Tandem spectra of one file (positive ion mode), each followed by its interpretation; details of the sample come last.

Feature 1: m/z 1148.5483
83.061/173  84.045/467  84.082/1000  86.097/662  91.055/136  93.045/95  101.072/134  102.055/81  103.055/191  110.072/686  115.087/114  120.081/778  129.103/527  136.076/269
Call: Low-mass fragments fit 120.081 C8H10N+, 115.087 C5H11N2O+, 110.072 C5H8N3+, 103.055 C8H7+, 102.055 C4H8NO2+, 101.072 C4H9N2O+, 93.045 C5H5N2+, 91.055 C7H7+, 86.097 C5H12N+, 84.082 C5H10N+, 84.045 C4H6NO+, 83.061 C4H7N2+. tR 6.1 min.

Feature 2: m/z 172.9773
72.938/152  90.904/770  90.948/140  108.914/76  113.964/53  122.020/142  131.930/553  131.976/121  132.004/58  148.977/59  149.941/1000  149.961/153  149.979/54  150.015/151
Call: Reads as inorganic or metal-containing ion. (p = 0.80). tR 6.8 min.

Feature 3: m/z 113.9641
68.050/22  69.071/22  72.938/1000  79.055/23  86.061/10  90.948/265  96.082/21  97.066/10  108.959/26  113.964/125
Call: Probably not a sample metabolite as such: iron adduct ion, FeC2H4NO+. (p = 0.97). tR 7.5 min.

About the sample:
Sample origin: Mus musculus
Mass spectrometer: Q Exactive Plus
Sample metadata: health: influenza; latitude and longitude as deposited: 35.19 N, 97.44 W; treatment: influenza A virus infection; method: C8 reverse phase, positive polarity, ddMS2, Q Exactive Plus; material: lung tissue; extract: methanol-water then dichloromethane-methanol
Project: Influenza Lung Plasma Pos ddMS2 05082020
